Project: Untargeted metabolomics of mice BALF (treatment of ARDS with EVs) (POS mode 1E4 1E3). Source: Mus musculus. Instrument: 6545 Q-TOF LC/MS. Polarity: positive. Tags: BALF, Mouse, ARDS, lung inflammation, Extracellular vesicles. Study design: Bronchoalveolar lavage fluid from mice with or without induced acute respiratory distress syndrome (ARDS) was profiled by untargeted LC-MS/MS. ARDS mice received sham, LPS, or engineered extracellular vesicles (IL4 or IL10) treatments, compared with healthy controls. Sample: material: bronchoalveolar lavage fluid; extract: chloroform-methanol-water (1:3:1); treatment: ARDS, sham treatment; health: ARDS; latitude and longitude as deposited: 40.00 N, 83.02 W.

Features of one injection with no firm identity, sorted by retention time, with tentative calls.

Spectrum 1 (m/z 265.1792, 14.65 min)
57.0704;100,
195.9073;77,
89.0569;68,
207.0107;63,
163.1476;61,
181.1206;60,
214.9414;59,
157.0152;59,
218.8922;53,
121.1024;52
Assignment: No confident formula. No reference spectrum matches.

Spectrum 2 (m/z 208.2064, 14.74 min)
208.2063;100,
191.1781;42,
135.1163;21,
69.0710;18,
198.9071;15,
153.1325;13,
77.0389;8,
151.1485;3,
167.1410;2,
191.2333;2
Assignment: The ion is C14H26N+.

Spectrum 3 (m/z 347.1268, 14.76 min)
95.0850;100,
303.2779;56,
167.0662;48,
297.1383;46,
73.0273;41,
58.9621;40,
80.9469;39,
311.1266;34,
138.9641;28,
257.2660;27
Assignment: No confident formula. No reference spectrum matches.

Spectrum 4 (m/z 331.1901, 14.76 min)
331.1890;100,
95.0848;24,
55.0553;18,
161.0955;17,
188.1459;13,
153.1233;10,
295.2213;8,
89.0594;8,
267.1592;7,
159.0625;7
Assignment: Best ion formula, uncertain: C20H27O4+.

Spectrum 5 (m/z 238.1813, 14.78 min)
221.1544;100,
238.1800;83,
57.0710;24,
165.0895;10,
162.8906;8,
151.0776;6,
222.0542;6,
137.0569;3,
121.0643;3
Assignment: Best ion formula, uncertain: C14H24NO2+. This scan alone may not settle the call.
Peak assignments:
- 238.1800 precursor
- 221.1544 C14H21O2+ (NH3 lost)
- 57.0710 C4H9+ (C10H15NO2 lost)

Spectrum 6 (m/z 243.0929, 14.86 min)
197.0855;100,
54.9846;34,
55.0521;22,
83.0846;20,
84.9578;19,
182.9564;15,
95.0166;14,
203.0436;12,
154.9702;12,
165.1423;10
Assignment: No confident formula. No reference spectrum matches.

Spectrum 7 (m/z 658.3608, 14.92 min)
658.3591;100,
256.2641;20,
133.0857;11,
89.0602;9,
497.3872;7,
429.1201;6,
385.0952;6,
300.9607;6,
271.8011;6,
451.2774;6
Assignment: No confident formula. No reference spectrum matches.

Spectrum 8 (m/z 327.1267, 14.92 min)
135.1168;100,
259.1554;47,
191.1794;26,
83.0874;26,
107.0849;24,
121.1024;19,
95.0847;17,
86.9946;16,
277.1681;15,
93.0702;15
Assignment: Ranked ion formulas (unconfirmed): C16H23O5S+ (60% of fragment height). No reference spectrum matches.

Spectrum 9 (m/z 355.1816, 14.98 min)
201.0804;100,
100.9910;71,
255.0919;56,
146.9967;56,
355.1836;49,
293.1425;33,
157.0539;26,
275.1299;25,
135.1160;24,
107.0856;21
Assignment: Probably not a sample metabolite as such: calcium adduct ion, CaC17H31O5+.

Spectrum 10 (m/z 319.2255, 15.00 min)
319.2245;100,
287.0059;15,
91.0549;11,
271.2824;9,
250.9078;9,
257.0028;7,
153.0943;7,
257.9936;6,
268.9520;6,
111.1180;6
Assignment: No confident formula. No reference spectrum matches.

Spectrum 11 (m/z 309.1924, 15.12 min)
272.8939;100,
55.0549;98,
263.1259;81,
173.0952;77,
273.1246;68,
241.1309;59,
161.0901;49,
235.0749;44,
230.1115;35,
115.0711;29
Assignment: Mass differences fit C5H8 to 241.1309. No confident formula. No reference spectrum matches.

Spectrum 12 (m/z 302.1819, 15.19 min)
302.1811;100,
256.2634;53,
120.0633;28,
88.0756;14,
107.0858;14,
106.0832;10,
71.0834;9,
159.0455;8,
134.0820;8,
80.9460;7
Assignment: No confident formula. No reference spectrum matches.

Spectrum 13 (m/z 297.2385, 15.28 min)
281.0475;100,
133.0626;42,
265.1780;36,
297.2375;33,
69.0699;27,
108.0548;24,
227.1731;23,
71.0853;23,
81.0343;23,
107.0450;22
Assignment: No confident formula. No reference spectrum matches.

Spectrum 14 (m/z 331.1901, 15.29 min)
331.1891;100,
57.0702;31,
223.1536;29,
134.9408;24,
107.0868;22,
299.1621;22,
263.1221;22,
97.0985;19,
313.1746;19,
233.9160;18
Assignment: Best ion formula, uncertain: C20H27O4+.

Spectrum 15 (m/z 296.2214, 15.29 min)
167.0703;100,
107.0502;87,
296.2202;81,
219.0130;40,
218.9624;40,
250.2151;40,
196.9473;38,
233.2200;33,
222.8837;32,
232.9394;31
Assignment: Best ion formula, uncertain: C17H30NO3+.
Peak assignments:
- 296.2202 precursor
- 250.2151 C16H28NO+ (CH2O2 lost)
- 167.0703 C9H11O3+ (C8H19N lost)
- 107.0502 C7H7O+ (C10H23NO2 lost)
